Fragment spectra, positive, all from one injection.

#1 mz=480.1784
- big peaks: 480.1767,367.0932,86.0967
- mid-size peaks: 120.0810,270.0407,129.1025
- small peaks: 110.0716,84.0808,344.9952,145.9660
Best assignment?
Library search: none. No confident formula. By mass alone: 129.1025 C6H13N2O+, 120.0810 C8H10N+, 86.0967 C5H12N+, 84.0808 C5H10N+. Possible markers: 120.0810 (phenylalanine immonium), 86.0967 (leucine or isoleucine immonium). tR 2.9 min.

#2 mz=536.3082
- big peaks: 326.2072 [C16H28N3O4+],229.1550 [C11H21N2O3+],207.1130 [C11H15N2O2+],86.0965 [C5H12N+]
- mid-size peaks: 235.1077 [C12H15N2O3+],120.0812 [C8H10N+]
- small peaks: 189.1235 [C8H17N2O3+],126.0548,302.2065,171.1125,348.1939,162.0915,143.1178,98.0597,132.1023,308.1611,183.1487,116.0714,195.1127,98.9056,283.8991,211.1432
Best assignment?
Ion formula probably C26H42N5O7+. (p = 0.68). tR 3.0 min.

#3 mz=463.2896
- big peaks: 463.2892 [C24H39N4O5+ (precursor)]
- mid-size peaks: 280.1267,86.0965 [C5H12N+],120.0808 [C8H10N+],233.1653 [C14H21N2O+],261.1593 [C15H21N2O2+]
- small peaks: 203.1396 [C9H19N2O3+],110.0714 [C5H8N3+],84.0809 [C5H10N+],199.1807 [C11H23N2O+],251.1358 [C8H19N4O5+],446.1906,248.7867,146.9803,116.8423,151.8311,88.9111,112.9697
Which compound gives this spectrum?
C24H39N4O5+; most likely C24H38N4O5 as [M+H]+. No structure assigned. Class: Polypeptides. (p = 0.94). tR 2.7 min.

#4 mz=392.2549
- big peaks: 120.0808 [C8H10N+],233.1652 [C14H21N2O+],86.0966 [C5H12N+]
- mid-size peaks: 261.1601 [C15H21N2O2+]
- small peaks: 245.1859 [C12H25N2O3+],132.1019
Which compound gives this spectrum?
[M+H]+ of C21H33N3O4; a weak lead is Phe-Leu-Leu, CC(C)CC(NC(=O)C(CC(C)C)NC(=O)C(N)Cc1ccccc1)C(=O)O or something close to it. Class: Polypeptides. (p = 0.53). tR 2.9 min.
Chance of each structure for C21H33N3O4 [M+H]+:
Phe-Leu-Leu, CC(C)CC(NC(=O)C(CC(C)C)NC(=O)C(N)Cc1ccccc1)C(=O)O: 0.34
Phe-Leu-Ile, CCC(C)C(NC(=O)C(CC(C)C)NC(=O)C(N)Cc1ccccc1)C(=O)O: 0.14
Phe-Ile-Leu, CCC(C)C(NC(=O)C(N)Cc1ccccc1)C(=O)NC(CC(C)C)C(=O)O: 0.08
Phe-Ile-Ile, CCC(C)C(NC(=O)C(NC(=O)C(N)Cc1ccccc1)C(C)CC)C(=O)O: 0.05
not listed: 0.39

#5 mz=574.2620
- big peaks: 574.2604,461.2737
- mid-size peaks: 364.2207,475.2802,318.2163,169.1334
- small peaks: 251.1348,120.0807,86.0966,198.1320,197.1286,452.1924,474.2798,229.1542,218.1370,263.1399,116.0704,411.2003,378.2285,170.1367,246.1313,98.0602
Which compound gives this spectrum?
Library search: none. No confident formula. By mass alone: 120.0807 C8H10N+, 116.0704 C5H10NO2+, 86.0966 C5H12N+. tR 3.0 min.

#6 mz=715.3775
- big peaks: 715.3757 [C34H51N8O9+ (precursor)]
- mid-size peaks: 534.3052,185.1649 [C10H21N2O+],213.1594 [C11H21N2O2+],327.2022,86.0965 [C5H12N+],301.1284,130.0653 [C9H8N+],273.1346,159.0917 [C10H11N2+],372.1656
- small peaks: 164.0823 [C8H10N3O+],87.0552 [C3H7N2O+],258.1238 [C14H16N3O2+],256.1063,454.2399 [C19H32N7O6+],584.3157 [C26H44N6O9+•],485.2845,513.2809,228.1340 [C10H18N3O3+],229.1550 [C11H21N2O3+],284.1030 [C15H14N3O3+]
Best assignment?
C34H51N8O9+; most likely C34H50N8O9 as [M+H]+. No structure assigned. (p = 0.85). tR 3.1 min.

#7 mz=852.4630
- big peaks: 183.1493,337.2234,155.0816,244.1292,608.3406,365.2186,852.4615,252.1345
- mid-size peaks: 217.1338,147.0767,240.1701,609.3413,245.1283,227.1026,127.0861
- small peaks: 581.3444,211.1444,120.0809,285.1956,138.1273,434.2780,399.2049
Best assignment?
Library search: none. No confident formula. By mass alone: 155.0816 C7H11N2O2+, 147.0767 C5H11N2O3+. tR 2.7 min.

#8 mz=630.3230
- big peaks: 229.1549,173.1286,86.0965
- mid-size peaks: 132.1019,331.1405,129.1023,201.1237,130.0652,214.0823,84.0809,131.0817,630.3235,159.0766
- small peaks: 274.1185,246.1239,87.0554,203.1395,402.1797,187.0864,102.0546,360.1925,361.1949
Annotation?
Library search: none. No confident formula. By mass alone: 173.1286 C8H17N2O2+, 159.0766 C6H11N2O3+, 132.1019 C6H14NO2+, 131.0817 C5H11N2O2+, 130.0652 C9H8N+, 129.1023 C6H13N2O+, 102.0546 C4H8NO2+, 87.0554 C3H7N2O+, 86.0965 C5H12N+, 84.0809 C5H10N+. Possible markers: 86.0965 (leucine or isoleucine immonium). tR 2.7 min.

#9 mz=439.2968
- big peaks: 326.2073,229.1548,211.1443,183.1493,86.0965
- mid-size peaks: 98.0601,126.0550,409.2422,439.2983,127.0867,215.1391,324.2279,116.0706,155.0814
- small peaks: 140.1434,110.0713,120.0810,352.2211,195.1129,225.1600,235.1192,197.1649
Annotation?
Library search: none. No confident formula. By mass alone: 140.1434 C9H18N+, 127.0867 C6H11N2O+, 126.0550 C6H8NO2+, 120.0810 C8H10N+, 116.0706 C5H10NO2+, 110.0713 C5H8N3+, 98.0601 C5H8NO+, 86.0965 C5H12N+. Possible markers: 86.0965 (leucine or isoleucine immonium). tR 2.7 min.

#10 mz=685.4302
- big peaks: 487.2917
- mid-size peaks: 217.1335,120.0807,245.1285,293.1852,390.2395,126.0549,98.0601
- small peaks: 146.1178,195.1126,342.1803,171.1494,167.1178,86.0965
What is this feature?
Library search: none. No confident formula. By mass alone: 146.1178 C7H16NO2+, 120.0807 C8H10N+, 98.0601 C5H8NO+. Possible markers: 120.0807 (phenylalanine immonium). tR 3.5 min.

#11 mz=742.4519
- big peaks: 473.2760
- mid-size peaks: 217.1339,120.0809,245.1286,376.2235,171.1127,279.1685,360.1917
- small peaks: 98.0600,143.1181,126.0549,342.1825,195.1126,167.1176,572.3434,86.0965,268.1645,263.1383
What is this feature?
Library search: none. No confident formula. By mass alone: 143.1181 C7H15N2O+, 126.0549 C6H8NO2+, 120.0809 C8H10N+, 98.0600 C5H8NO+. Possible markers: 120.0809 (phenylalanine immonium). tR 3.2 min.

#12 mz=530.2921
- big peaks: 229.1547 [C11H21N2O3+],155.0815 [C7H11N2O2+],127.0866 [C6H11N2O+]
- mid-size peaks: 120.0808 [C8H10N+]
- small peaks: 302.1492,183.1492 [C10H19N2O+],284.1389 [C16H18N3O2+],376.2232 [C20H30N3O4+],217.1337,274.1548,245.1283,86.0965
Identity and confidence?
Ion formula probably C22H40N7O8+. The call may need more than this one scan. (p = 0.54). tR 2.8 min.

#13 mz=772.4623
- big peaks: 473.2762
- mid-size peaks: 217.1339 [C13H17N2O+],120.0808 [C8H10N+],376.2233,245.1280 [C14H17N2O2+],279.1694,173.1287 [C8H17N2O2+],201.1232 [C9H17N2O3+],86.0966 [C5H12N+],126.0550 [C6H8NO2+],360.1913 [C19H26N3O4+]
- small peaks: 98.0601 [C5H8NO+],572.3462 [C30H46N5O6+],155.0817 [C7H11N2O2+],342.1814 [C19H24N3O3+],195.1125 [C10H15N2O2+],263.1393 [C14H19N2O3+],183.1488
Best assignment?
C39H62N7O9+; most likely C39H61N7O9 as [M+H]+. No structure assigned. Class: Polypeptides. (p = 0.89). tR 3.2 min.

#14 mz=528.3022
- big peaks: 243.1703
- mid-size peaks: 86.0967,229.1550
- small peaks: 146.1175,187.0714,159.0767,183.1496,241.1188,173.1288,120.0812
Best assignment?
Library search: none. No confident formula. By mass alone: 159.0767 C6H11N2O3+, 146.1175 C7H16NO2+, 86.0967 C5H12N+. tR 2.7 min.

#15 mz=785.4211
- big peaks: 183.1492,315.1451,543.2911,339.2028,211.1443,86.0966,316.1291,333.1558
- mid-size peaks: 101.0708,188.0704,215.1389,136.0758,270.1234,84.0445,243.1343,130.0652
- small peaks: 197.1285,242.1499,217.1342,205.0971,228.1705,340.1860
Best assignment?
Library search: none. No confident formula. By mass alone: 136.0758 C8H10NO+, 130.0652 C9H8N+, 101.0708 C4H9N2O+, 86.0966 C5H12N+, 84.0445 C4H6NO+. Possible markers: 136.0758 (tyrosine immonium), 86.0966 (leucine or isoleucine immonium), 84.0445 (glutamate or glutamine fragment). tR 3.0 min.

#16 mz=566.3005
- big peaks: 129.1023 [C6H13N2O+],270.1270,84.0809 [C5H10N+],383.2113
- mid-size peaks: 401.2224,566.2983 [C27H44N5O6S+ (precursor)],86.0965 [C5H12N+],288.1374,197.1647 [C11H21N2O+]
- small peaks: 373.2274,104.0530 [C4H10NS+],120.0809 [C8H10N+],548.2875,222.1236 [C11H16N3O2+],279.1699 [C15H23N2O3+],365.2017 [C18H29N4O2S+],260.1430,224.1754
What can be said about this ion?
C27H44N5O6S+; most likely C27H43N5O6S as [M+H]+. No structure assigned. Class: Polypeptides. (p = 0.87). tR 3.0 min.

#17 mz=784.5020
- big peaks: 473.2762 [C25H37N4O5+]
- mid-size peaks: 217.1337 [C13H17N2O+],120.0807 [C8H10N+],245.1282 [C14H17N2O2+],376.2235,279.1697 [C15H23N2O3+],213.1594 [C11H21N2O2+],129.1024 [C6H13N2O+],360.1915 [C19H26N3O4+]
- small peaks: 572.3444 [C30H46N5O6+],185.1646 [C10H21N2O+],86.0968 [C5H12N+],126.0551 [C6H8NO2+],342.1814 [C19H24N3O3+],98.0600 [C5H8NO+],263.1385,586.3575,195.1137,84.0809,197.1286
What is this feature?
C41H66N7O8+; most likely C41H65N7O8 as [M+H]+. No structure assigned. (p = 0.75). tR 3.5 min.

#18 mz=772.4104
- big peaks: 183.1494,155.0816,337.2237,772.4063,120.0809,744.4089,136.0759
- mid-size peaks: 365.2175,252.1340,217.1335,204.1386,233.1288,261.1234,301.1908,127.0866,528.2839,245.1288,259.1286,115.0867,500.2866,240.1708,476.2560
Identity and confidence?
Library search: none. No confident formula. By mass alone: 155.0816 C7H11N2O2+, 136.0759 C8H10NO+, 127.0866 C6H11N2O+, 120.0809 C8H10N+, 115.0867 C5H11N2O+. Possible markers: 136.0759 (tyrosine immonium), 120.0809 (phenylalanine immonium). tR 2.8 min.

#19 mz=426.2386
- big peaks: 120.0808 [C8H10N+]
- mid-size peaks: 233.1650 [C14H21N2O+],86.0965 [C5H12N+],267.1485 [C17H19N2O+],261.1595 [C15H21N2O2+]
- small peaks: 279.1702 [C15H23N2O3+],166.0859,295.1438
Identity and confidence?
[M+H]+ of C24H31N3O4; a weak lead is Leu-Phe-Phe, CC(C)CC(N)C(=O)NC(Cc1ccccc1)C(=O)NC(Cc1ccccc1)C(=O)O or something close to it. Class: Polypeptides. (p = 0.53). tR 3.1 min.
Chance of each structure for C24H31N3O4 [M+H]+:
Phe-Leu-Phe, CC(C)CC(NC(=O)C(N)Cc1ccccc1)C(=O)NC(Cc1ccccc1)C(=O)O: 0.25
Leu-Phe-Phe, CC(C)CC(N)C(=O)NC(Cc1ccccc1)C(=O)NC(Cc1ccccc1)C(=O)O: 0.14
Phe-Phe-Leu, CC(C)CC(NC(=O)C(Cc1ccccc1)NC(=O)C(N)Cc1ccccc1)C(=O)O: 0.04
Phe-Ile-Phe, CCC(C)C(NC(=O)C(N)Cc1ccccc1)C(=O)NC(Cc1ccccc1)C(=O)O: 0.03
not listed: 0.54

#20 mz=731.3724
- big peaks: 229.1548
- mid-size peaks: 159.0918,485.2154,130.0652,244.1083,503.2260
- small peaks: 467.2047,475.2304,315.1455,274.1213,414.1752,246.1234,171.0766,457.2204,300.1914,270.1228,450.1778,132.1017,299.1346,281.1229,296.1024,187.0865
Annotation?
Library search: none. No confident formula. By mass alone: 159.0918 C10H11N2+, 130.0652 C9H8N+. Possible markers: 159.0918 (tryptophan immonium). tR 2.7 min.

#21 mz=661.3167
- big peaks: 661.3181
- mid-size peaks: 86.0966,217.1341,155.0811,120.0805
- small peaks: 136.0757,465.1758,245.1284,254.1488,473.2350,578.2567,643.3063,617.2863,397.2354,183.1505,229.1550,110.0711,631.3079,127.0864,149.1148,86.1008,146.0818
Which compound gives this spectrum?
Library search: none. No confident formula. Precursor loses H2O to 643.3063, CH2O to 631.3079. By mass alone: 146.0818 C6H12NO3+, 136.0757 C8H10NO+, 120.0805 C8H10N+, 110.0711 C5H8N3+, 86.0966 C5H12N+. Possible markers: 136.0757 (tyrosine immonium), 120.0805 (phenylalanine immonium), 110.0711 (histidine immonium). tR 2.9 min.

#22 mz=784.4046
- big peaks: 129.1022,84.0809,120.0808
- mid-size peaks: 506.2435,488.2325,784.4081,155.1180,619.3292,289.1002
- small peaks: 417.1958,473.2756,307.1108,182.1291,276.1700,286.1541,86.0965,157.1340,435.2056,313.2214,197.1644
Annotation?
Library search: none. No confident formula. By mass alone: 155.1180 C8H15N2O+, 129.1022 C6H13N2O+, 120.0808 C8H10N+, 84.0809 C5H10N+. Possible markers: 120.0808 (phenylalanine immonium), 84.0809 (lysine or pipecolate immonium). tR 3.5 min.

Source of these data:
Organism or sample type: Bacillus subtilis
Mass spectrometer: Q-Exactive
Dataset: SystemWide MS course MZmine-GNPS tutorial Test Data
Keywords: Metabolomics, MZmine, GNPS, test data
